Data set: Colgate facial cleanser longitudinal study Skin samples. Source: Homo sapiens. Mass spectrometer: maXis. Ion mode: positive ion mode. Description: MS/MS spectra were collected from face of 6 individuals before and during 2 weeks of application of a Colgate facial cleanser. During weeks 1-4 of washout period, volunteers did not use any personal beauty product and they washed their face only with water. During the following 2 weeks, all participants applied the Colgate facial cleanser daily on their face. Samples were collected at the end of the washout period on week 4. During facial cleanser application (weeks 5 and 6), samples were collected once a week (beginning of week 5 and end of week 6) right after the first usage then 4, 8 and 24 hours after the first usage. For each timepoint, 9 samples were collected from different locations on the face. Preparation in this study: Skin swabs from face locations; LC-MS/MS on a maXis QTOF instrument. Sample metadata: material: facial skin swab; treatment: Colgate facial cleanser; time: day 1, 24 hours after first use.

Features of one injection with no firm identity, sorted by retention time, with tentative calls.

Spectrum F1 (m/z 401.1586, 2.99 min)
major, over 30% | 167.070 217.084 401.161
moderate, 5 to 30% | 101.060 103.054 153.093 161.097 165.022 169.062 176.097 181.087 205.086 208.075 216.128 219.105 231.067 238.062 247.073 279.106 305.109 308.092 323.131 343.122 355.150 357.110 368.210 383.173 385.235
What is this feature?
The ion is C22H25O7+. This scan alone may not settle the call. Some main peaks are unassigned, so the spectrum may be mixed.

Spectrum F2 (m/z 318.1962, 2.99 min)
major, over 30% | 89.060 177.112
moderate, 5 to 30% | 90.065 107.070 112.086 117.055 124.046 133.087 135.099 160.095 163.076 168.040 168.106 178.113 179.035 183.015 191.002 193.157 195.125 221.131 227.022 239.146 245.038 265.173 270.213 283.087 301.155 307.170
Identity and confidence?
Small ions: 117.055 C5H9O3+, 107.070 C4H11O3+, 89.060 C4H9O2+. Possible markers: 89.060 (polyethylene glycol unit). No formula scored well. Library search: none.

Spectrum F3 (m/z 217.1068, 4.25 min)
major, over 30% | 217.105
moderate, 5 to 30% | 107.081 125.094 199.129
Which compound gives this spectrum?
Tentative composition C10H17O5+. This scan alone may not settle the call.

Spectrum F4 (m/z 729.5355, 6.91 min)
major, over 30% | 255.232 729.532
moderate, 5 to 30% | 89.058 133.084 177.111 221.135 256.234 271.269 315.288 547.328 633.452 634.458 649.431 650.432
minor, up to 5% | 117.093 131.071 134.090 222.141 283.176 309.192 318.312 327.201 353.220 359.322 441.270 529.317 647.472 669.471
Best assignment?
Tentative composition C37H77O13+. Class: Organooxygen compounds.
Fragment ions: 131.071: C6H11O3+; 133.084: C6H13O3+; 177.111: C8H17O4+; 255.232: C16H31O2+; 283.176: C12H27O7+; 309.192: C14H29O7+; 315.288: C19H39O3+; 547.328: C24H51O13+; 633.452: C34H65O10+ (C3H12O3 lost); 647.472: C35H67O10+ (C2H10O3 lost); 729.532: C37H77O13+ precursor
Structure candidates for C37H76O13 [M+H]+, most likely first: CCCCCCCCCCCCCOCCOCCOCCOCCOCCOCCOCCOCCOCCOCCOCCOCCO (30%); none of these (70%)

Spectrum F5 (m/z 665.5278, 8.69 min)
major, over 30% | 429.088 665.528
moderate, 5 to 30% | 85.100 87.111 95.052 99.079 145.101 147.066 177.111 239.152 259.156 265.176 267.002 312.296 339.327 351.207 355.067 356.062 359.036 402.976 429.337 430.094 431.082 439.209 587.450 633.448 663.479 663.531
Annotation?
Small ions: 145.101 C11H13+, 85.100 C6H13+. No formula scored well. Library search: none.

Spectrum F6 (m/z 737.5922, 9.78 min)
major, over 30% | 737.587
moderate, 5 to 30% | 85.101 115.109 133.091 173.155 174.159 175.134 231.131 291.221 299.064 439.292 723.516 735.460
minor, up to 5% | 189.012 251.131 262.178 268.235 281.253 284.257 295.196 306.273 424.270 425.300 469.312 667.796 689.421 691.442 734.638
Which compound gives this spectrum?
Small ions: 174.159 C8H20N3O+, 85.101 C6H13+. No formula scored well. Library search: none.
